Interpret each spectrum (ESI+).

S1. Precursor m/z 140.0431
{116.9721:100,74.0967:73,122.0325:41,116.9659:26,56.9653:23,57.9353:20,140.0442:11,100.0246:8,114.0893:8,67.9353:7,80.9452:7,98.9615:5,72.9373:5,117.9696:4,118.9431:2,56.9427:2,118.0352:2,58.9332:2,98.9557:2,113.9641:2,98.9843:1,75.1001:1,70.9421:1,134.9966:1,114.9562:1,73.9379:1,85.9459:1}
Neutral losses: H2O to 122.0325. RT = 0.3 min

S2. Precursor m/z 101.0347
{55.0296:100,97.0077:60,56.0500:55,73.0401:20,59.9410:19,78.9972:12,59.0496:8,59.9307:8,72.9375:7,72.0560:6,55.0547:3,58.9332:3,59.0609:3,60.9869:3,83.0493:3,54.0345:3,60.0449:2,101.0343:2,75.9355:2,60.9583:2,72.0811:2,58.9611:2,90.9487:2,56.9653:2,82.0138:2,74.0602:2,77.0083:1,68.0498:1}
Ion C3H5N2O2+, likely [M+H]+ of C3H4N2O2; structure open. RT = 0.3 min

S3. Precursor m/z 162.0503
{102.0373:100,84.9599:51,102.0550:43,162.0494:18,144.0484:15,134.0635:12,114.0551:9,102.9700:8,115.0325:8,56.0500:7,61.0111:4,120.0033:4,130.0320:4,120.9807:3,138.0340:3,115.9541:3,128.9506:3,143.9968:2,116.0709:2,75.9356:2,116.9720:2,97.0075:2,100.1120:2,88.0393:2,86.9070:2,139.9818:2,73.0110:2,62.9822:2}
Unassigned. RT = 0.3 min

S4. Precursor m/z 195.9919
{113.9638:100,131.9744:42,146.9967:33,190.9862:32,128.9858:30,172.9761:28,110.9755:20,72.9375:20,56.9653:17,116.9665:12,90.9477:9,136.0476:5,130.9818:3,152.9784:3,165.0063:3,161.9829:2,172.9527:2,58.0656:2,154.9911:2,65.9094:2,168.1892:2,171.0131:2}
Likely inorganic or metal-containing ion. RT = 0.3 min

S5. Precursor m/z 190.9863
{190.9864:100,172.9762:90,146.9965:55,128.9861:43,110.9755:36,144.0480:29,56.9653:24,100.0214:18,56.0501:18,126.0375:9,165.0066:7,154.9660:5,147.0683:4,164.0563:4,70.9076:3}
Neutral losses: H2O to 172.9762, CO2 to 146.9965. RT = 0.3 min

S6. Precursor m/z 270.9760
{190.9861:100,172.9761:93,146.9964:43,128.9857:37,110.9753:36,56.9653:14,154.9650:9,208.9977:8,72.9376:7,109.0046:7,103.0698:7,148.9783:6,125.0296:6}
Likely inorganic or metal-containing ion. RT = 0.4 min

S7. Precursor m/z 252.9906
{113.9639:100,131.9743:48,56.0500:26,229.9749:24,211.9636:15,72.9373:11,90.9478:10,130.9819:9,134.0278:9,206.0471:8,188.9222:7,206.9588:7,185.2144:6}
Likely inorganic or metal-containing ion. RT = 0.4 min

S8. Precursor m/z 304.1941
{304.1938:100 "C15H30NO3S+ (precursor)",56.0500:13 "C3H6N+",95.0856:12 "C7H11+",81.0700:11 "C6H9+",244.1729:8 "C13H26NOS+ loss of C2H4O2",286.1833:8 "C15H28NO2S+ loss of H2O",210.1843:6,63.0391:6,83.9861:5,50.9380:5}
Ion formula probably C15H30NO3S+. RT = 3.5 min.
Ranked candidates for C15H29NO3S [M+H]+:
  2-(decanoylamino)-4-methylsulfanylbutanoic acid, CCCCCCCCCC(=O)NC(CCSC)C(=O)O, p=11%
  something else, p=89%

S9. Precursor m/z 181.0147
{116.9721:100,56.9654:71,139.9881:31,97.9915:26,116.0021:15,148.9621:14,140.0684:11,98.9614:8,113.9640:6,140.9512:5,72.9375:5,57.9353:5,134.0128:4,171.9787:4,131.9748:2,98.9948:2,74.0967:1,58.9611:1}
Likely inorganic or metal-containing ion. RT = 6.2 min

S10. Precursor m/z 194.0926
{135.0444:100 "C8H7O2+ loss of CH5N3",58.0665:26,135.0918:25 "C8H11N2+ loss of CHNO2",152.1183:17,194.0912:16 "C9H12N3O2+ (precursor)",124.0872:16 "C6H10N3+ loss of C3H2O2",152.0819:16 "C7H10N3O+ loss of C2H2O",148.9773:15,176.0822:15 "C9H10N3O+ loss of H2O",135.0553:14 "C7H7N2O+ loss of C2H5NO",153.0773:10,89.0600:9,68.9439:9,130.9667:8,136.0503:7,152.0931:7,151.0866:7 "C8H11N2O+ loss of HNCO",151.0980:7,136.0868:7 "C7H10N3+ loss of C2H2O2",177.1012:6,150.0663:6 "C7H8N3O+ loss of C2H4O",176.1190:5,111.0557:5 "C5H7N2O+ loss of C4H5NO",149.1078:5,177.0786:5,109.0762:5 "C6H9N2+ loss of C3H3NO2",107.0492:5 "C7H7O+ loss of C2H5N3O",153.1027:4}
Ion formula probably C9H12N3O2+. RT = 11.8 min

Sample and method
MS platform: Q Exactive
Run details: material: Sigma chemical standard mixture; run type: standard; method: C18 reversed-phase UHPLC, Q Exactive, LC-MS/MS
Data set: ONR - Primary - Standards
